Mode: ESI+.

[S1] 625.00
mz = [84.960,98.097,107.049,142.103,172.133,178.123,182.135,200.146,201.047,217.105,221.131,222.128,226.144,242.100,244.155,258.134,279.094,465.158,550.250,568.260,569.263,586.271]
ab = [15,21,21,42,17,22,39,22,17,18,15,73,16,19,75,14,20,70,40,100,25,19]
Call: Likely inorganic or metal-containing ion. This scan alone may not settle the call. Retention 139 s.

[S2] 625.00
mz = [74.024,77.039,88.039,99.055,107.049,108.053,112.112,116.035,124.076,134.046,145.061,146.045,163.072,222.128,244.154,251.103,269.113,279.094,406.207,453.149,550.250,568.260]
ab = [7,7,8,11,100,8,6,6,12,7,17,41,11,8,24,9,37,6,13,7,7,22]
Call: Likely inorganic or metal-containing ion. This scan alone may not settle the call. Retention 135 s.

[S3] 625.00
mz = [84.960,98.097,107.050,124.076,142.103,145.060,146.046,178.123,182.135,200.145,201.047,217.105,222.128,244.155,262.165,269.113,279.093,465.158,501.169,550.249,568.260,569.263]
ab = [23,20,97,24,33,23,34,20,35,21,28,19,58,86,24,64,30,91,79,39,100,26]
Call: Likely inorganic or metal-containing ion. This scan alone may not settle the call. Retention 137 s.

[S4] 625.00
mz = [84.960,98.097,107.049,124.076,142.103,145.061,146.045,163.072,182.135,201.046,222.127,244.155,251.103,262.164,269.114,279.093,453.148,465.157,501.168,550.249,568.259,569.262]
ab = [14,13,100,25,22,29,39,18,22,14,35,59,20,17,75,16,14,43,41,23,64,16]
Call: Likely inorganic or metal-containing ion. This scan alone may not settle the call. Retention 136 s.

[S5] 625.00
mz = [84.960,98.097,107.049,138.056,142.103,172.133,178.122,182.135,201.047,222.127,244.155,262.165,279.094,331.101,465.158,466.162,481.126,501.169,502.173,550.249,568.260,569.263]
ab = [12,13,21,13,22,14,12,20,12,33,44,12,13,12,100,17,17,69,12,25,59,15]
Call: Likely inorganic or metal-containing ion. This scan alone may not settle the call. Retention 137 s.

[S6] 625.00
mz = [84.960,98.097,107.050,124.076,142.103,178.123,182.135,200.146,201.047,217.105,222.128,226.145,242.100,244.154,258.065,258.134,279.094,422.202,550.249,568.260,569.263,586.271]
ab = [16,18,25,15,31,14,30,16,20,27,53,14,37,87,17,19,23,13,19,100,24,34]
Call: Likely inorganic or metal-containing ion. This scan alone may not settle the call. Retention 140 s.

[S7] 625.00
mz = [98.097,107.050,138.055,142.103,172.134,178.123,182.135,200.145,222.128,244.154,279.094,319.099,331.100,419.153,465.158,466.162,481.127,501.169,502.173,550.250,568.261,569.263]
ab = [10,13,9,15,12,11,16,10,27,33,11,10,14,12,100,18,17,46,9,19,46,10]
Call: Likely inorganic or metal-containing ion. This scan alone may not settle the call. Retention 138 s.

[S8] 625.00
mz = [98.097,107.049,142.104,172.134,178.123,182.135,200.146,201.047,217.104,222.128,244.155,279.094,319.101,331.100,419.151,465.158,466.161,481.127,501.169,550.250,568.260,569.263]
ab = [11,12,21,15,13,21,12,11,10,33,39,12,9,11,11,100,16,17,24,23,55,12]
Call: Likely inorganic or metal-containing ion. This scan alone may not settle the call. Retention 138 s.

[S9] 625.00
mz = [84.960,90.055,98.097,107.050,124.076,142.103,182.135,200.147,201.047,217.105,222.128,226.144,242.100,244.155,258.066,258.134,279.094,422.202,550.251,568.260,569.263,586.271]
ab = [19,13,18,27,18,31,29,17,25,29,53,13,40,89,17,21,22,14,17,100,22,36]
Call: Likely inorganic or metal-containing ion. This scan alone may not settle the call. Retention 140 s.

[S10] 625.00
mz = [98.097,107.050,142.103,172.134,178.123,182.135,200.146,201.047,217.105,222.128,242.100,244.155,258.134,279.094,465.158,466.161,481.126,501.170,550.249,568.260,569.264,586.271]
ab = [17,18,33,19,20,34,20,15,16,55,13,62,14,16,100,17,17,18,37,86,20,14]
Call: Likely inorganic or metal-containing ion. This scan alone may not settle the call. Retention 138 s.

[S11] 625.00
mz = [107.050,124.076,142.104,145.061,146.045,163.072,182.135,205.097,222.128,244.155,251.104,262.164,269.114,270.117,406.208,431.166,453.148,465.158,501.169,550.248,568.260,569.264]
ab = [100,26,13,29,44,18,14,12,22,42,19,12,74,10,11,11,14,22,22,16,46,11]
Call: Likely inorganic or metal-containing ion. This scan alone may not settle the call. Retention 136 s.

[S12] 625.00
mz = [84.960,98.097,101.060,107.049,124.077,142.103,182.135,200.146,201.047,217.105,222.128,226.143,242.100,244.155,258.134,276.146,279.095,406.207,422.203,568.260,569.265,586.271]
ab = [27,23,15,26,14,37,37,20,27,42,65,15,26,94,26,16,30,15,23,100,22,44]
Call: Likely inorganic or metal-containing ion. This scan alone may not settle the call. Retention 140 s.

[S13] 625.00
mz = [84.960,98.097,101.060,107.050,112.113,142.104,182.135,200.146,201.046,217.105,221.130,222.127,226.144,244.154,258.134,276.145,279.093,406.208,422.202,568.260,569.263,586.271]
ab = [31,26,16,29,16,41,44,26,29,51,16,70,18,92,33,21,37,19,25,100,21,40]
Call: Likely inorganic or metal-containing ion. This scan alone may not settle the call. Retention 141 s.

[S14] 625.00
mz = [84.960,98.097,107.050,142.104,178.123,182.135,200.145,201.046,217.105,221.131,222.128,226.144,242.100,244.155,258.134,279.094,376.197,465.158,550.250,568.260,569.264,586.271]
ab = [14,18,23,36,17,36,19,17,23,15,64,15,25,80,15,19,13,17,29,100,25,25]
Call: Likely inorganic or metal-containing ion. This scan alone may not settle the call. Retention 139 s.

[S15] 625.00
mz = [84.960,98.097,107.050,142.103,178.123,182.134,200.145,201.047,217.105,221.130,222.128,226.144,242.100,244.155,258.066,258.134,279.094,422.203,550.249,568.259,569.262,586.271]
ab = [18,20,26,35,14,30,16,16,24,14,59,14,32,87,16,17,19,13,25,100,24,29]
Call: Likely inorganic or metal-containing ion. This scan alone may not settle the call. Retention 139 s.

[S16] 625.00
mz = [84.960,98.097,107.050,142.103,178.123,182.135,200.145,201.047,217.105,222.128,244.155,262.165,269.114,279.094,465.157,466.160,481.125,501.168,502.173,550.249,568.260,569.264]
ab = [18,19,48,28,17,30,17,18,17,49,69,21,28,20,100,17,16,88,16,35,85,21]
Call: Likely inorganic or metal-containing ion. This scan alone may not settle the call. Retention 137 s.

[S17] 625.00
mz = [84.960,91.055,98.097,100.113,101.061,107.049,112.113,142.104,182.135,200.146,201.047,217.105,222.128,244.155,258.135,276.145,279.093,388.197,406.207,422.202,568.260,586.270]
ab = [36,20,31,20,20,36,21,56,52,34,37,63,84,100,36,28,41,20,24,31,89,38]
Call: Likely inorganic or metal-containing ion. This scan alone may not settle the call. Retention 141 s.

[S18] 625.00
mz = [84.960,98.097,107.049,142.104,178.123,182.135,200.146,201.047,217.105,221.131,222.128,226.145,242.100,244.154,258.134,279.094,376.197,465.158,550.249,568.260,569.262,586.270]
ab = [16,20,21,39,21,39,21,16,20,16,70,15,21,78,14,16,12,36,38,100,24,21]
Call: Likely inorganic or metal-containing ion. This scan alone may not settle the call. Retention 139 s.

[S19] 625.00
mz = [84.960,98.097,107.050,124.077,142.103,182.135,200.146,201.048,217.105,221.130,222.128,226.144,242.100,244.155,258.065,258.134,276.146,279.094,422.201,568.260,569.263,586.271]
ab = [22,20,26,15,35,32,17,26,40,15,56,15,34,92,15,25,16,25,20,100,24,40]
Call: Likely inorganic or metal-containing ion. This scan alone may not settle the call. Retention 140 s.

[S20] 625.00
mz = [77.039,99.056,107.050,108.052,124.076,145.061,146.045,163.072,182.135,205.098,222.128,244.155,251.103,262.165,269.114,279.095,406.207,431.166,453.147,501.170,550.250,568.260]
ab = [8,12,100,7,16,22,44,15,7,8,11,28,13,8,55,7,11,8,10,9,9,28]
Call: Likely inorganic or metal-containing ion. This scan alone may not settle the call. Retention 136 s.

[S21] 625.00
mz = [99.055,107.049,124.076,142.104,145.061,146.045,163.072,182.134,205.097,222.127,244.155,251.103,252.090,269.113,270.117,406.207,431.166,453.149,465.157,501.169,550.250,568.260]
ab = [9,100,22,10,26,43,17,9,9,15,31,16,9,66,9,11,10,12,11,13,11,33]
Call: Likely inorganic or metal-containing ion. This scan alone may not settle the call. Retention 136 s.

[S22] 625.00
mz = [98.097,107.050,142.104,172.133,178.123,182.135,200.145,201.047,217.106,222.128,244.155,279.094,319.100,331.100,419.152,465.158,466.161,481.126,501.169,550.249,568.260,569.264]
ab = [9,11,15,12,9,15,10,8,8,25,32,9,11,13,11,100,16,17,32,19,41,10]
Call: Likely inorganic or metal-containing ion. This scan alone may not settle the call. Retention 138 s.

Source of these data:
Source given for the study: cover crops
Setting: hydroponic
Method: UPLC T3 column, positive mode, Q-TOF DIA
Material: root exudate
Title: CoverCrop RootExudates LCMS/MS DIA
Keywords: cover crops, root exudates
